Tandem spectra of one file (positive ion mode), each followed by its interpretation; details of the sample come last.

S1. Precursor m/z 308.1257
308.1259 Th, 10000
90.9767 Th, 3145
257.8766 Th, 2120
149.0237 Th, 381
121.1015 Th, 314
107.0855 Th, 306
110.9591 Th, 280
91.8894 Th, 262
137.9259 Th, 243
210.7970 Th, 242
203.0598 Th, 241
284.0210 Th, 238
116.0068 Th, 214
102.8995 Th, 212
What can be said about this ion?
Ion formula C17H19NNaO3+; adduct and structure open. This ion alone may not settle the call. RT = 4.6 min

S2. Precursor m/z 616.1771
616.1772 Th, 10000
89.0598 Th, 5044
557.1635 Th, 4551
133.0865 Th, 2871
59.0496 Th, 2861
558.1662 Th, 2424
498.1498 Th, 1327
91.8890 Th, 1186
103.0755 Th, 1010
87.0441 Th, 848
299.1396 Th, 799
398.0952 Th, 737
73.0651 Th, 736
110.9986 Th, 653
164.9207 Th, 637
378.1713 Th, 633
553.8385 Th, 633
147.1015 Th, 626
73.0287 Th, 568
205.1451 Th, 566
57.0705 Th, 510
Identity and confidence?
Fragments with one fitting formula: 147.1015 C7H15O3+, 133.0865 C6H13O3+, 103.0755 C5H11O2+, 89.0598 C4H9O2+, 87.0441 C4H7O2+, 73.0651 C4H9O+, 73.0287 C3H5O2+, 59.0496 C3H7O+. No formula scored well. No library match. RT = 4.6 min

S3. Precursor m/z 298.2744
280.2637 Th, 10000 = C18H34NO+ loss of H2O
281.2672 Th, 1970
56.0500 Th, 1161 = C3H6N+
81.0701 Th, 1063 = C6H9+
95.0856 Th, 1049 = C7H11+
250.2532 Th, 930 = C17H32N+ loss of CH4O2
262.2532 Th, 854 = C18H32N+ loss of 2 H2O
67.0546 Th, 779 = C5H7+
69.0702 Th, 730 = C5H9+
83.0857 Th, 611 = C6H11+
109.1014 Th, 575 = C8H13+ loss of C10H23NO2
55.0548 Th, 565 = C4H7+
93.0700 Th, 533 = C7H9+
121.1015 Th, 513 = C9H13+ loss of C9H23NO2
79.0545 Th, 434 = C6H7+
184.8895 Th, 421
107.0856 Th, 390
97.1013 Th, 331
135.1171 Th, 330
82.0652 Th, 307
57.0704 Th, 255
91.0543 Th, 236
86.0602 Th, 236
96.0807 Th, 214
123.1170 Th, 202
58.0292 Th, 185
119.0859 Th, 171
251.2567 Th, 170
60.0448 Th, 165
105.0702 Th, 162
97.0649 Th, 162
263.2564 Th, 130
149.1327 Th, 130
70.0654 Th, 124
72.0447 Th, 124
111.1169 Th, 122
Which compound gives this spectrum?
Tentatively the lipid SPB 18:2;O2 (C18H35NO2, [M+H]+). Estimated probability 0.60. RT = 4.6 min

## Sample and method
Sample origin: Homo sapiens
Mass spectrometer: Q Exactive
Study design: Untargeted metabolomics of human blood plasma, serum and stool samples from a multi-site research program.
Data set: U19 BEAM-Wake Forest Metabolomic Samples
